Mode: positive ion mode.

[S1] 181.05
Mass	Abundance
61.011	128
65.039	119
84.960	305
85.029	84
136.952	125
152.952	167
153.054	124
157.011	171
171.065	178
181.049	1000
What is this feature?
By mass alone: 85.029 C4H5O2+, 65.039 C5H5+. No formula scored well. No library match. Retention 73 s.

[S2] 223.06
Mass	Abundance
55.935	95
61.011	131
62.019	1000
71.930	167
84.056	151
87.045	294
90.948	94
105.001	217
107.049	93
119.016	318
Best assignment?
By mass alone: 87.045 C4H7O2+. No formula scored well. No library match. Retention 74 s.

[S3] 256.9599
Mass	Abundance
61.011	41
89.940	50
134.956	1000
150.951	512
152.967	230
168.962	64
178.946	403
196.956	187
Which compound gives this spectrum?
Reads as inorganic or metal-containing ion. Retention 74 s.

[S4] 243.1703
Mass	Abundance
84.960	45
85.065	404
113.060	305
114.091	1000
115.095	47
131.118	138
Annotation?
No formula scored well. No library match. Retention 74 s.

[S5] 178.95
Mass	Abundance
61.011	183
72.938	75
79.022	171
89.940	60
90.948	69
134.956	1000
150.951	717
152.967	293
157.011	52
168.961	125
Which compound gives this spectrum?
Reads as inorganic or metal-containing ion. Retention 75 s.

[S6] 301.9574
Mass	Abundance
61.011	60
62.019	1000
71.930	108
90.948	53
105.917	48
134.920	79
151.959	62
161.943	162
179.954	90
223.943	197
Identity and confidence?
Reads as inorganic or metal-containing ion. Retention 75 s.

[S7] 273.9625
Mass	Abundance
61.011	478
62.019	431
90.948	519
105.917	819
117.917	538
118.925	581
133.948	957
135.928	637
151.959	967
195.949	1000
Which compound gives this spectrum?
Reads as inorganic or metal-containing ion. Retention 75 s.

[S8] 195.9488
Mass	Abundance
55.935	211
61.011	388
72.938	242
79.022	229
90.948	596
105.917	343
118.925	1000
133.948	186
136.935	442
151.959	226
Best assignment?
Reads as inorganic or metal-containing ion. Retention 75 s.

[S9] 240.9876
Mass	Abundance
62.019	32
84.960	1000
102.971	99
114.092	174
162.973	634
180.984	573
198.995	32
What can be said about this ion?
Reads as inorganic or metal-containing ion. Retention 76 s.

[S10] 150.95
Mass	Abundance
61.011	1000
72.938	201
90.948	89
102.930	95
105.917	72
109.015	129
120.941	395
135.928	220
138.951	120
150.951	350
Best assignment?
Reads as inorganic or metal-containing ion. Retention 76 s.

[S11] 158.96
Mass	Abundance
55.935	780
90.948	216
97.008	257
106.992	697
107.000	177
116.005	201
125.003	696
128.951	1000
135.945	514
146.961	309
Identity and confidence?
Reads as inorganic or metal-containing ion. Retention 76 s.

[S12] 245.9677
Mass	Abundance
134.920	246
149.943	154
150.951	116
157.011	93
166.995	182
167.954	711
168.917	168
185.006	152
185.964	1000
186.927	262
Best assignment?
Reads as inorganic or metal-containing ion. Retention 76 s.

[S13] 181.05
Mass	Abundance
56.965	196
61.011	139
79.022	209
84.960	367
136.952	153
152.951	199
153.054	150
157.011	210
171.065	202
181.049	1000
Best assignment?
No formula scored well. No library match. Retention 77 s.

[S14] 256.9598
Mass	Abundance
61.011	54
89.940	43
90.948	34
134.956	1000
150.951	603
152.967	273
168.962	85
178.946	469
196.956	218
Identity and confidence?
Reads as inorganic or metal-containing ion. Retention 78 s.

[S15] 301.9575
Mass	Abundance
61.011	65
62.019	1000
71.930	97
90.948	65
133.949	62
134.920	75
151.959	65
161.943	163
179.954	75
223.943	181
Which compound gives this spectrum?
Reads as inorganic or metal-containing ion. Retention 78 s.

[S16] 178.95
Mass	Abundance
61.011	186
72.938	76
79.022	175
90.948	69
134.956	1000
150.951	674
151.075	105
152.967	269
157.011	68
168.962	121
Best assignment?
Reads as inorganic or metal-containing ion. Retention 78 s.

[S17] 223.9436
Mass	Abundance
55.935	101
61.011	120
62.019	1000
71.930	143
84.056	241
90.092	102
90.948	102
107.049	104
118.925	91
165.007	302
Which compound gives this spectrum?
Reads as inorganic or metal-containing ion. Retention 78 s.

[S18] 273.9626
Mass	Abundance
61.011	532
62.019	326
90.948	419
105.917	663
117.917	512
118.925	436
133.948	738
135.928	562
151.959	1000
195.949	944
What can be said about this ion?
Reads as inorganic or metal-containing ion. Retention 79 s.

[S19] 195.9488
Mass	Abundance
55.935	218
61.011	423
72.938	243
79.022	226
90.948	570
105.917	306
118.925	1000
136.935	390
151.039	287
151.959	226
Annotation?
Reads as inorganic or metal-containing ion. Retention 79 s.

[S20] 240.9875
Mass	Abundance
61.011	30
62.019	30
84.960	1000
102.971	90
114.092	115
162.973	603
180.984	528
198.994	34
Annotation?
Reads as inorganic or metal-containing ion. Retention 79 s.

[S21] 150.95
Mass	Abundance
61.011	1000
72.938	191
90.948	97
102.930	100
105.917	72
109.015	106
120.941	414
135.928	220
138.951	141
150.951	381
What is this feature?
Reads as inorganic or metal-containing ion. Retention 79 s.

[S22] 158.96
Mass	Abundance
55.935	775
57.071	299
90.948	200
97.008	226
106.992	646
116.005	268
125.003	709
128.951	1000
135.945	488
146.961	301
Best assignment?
Reads as inorganic or metal-containing ion. Retention 79 s.

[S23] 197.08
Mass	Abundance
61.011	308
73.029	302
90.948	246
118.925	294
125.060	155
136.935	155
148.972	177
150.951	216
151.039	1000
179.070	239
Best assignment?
By mass alone: 73.029 C3H5O2+. No formula scored well. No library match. Retention 79 s.

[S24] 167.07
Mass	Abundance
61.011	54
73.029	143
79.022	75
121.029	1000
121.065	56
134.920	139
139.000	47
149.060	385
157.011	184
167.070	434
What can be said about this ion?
By mass alone: 73.029 C3H5O2+. No formula scored well. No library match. Retention 80 s.

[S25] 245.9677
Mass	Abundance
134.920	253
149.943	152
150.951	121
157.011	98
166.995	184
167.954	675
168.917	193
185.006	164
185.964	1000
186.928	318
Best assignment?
Reads as inorganic or metal-containing ion. Retention 80 s.

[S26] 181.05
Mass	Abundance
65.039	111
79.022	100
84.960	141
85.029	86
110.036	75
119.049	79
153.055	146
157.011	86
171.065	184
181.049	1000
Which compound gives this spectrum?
By mass alone: 85.029 C4H5O2+, 65.039 C5H5+. No formula scored well. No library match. Retention 81 s.

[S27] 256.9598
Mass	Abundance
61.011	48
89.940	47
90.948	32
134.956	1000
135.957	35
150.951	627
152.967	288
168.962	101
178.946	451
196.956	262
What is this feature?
Reads as inorganic or metal-containing ion. Retention 81 s.

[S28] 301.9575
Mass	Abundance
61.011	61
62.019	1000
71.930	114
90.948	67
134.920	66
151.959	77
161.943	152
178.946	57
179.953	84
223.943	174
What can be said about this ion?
Reads as inorganic or metal-containing ion. Retention 82 s.

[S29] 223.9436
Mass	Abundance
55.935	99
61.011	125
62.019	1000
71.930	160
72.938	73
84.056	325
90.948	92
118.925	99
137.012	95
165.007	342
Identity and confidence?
Reads as inorganic or metal-containing ion. Retention 82 s.

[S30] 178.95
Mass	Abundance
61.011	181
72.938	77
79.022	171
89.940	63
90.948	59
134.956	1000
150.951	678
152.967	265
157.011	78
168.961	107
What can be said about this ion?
Reads as inorganic or metal-containing ion. Retention 82 s.

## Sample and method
Species: Euphorbiaceae
Instrument: Q-Exactive Plus
Preparation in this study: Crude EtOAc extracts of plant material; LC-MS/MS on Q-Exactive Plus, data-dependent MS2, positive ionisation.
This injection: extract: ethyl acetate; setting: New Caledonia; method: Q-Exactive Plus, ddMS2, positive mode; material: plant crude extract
Title: New Caledonian Euphorbiaceae part2
MassIVE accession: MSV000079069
